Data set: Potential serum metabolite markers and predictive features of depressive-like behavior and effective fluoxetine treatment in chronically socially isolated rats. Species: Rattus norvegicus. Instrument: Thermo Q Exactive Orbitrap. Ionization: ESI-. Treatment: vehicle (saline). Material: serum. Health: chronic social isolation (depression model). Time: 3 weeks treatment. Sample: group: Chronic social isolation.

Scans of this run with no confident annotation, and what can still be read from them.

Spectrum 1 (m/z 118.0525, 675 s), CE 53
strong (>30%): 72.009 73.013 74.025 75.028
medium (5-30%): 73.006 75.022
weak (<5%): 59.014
Unassigned.

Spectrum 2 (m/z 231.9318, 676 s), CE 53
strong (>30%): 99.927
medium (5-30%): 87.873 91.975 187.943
Likely inorganic or metal-containing ion.

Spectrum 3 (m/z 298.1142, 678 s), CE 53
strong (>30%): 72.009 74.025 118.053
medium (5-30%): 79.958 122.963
Neutral losses: C6H12O6 to 118.053.

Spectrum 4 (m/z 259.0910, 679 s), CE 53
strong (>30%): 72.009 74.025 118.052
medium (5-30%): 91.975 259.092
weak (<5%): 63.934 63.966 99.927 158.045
Not annotated.

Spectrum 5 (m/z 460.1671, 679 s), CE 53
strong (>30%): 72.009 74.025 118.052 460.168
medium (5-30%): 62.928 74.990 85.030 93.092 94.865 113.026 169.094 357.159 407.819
Unassigned.

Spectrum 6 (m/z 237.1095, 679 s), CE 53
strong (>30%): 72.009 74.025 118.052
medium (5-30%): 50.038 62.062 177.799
Possibly a dimer of the ion at 118.052.

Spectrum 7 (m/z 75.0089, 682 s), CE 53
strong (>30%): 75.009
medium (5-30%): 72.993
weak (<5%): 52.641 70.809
Composition C2H3O3-; not identified further. This scan alone may not settle the call.

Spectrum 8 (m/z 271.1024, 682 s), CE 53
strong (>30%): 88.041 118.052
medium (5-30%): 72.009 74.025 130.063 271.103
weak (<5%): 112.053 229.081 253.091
No confident match or formula.

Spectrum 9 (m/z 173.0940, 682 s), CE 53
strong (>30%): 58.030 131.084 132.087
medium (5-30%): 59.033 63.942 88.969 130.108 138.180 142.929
Ion formula probably C7H13N2O3-. Much of the strong signal is not assigned to this ion.

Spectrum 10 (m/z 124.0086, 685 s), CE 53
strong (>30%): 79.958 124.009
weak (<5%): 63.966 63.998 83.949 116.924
Likely inorganic or metal-containing ion.

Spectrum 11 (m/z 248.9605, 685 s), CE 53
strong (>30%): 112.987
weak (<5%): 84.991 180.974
Likely inorganic or metal-containing ion.

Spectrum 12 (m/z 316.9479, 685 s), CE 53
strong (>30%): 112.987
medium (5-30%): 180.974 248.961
Likely salt cluster ion: C5HO6F6Na2-.

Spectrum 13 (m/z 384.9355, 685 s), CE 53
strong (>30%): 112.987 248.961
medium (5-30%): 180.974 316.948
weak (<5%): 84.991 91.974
Likely salt cluster ion: C6O6F9Na2-.

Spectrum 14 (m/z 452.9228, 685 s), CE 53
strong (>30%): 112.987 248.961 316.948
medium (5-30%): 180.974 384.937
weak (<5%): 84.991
Likely inorganic or metal-containing ion.

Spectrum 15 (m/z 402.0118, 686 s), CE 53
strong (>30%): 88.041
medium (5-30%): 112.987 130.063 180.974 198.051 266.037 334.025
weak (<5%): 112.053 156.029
Unknown.

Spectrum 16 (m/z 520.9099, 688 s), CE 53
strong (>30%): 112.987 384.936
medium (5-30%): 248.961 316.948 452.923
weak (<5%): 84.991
Likely inorganic or metal-containing ion.

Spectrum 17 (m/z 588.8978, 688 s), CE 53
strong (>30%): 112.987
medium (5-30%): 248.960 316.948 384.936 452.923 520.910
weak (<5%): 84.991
Likely inorganic or metal-containing ion.

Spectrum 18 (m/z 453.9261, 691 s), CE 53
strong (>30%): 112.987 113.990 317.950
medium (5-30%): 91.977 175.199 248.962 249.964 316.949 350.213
Likely inorganic or metal-containing ion.

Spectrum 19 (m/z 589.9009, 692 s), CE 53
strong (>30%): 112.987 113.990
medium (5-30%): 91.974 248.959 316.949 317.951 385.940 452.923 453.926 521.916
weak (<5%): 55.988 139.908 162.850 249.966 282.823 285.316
Likely inorganic or metal-containing ion.

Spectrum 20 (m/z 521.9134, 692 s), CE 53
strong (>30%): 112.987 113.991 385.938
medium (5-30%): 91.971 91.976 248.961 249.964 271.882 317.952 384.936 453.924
Likely inorganic or metal-containing ion.

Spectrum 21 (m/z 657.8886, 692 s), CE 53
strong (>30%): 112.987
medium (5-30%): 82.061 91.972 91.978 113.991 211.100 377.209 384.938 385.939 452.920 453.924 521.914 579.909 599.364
Likely inorganic or metal-containing ion.

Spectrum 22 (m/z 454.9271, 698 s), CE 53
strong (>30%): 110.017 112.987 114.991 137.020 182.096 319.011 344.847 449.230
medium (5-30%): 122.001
Likely inorganic or metal-containing ion. This scan alone may not settle the call.
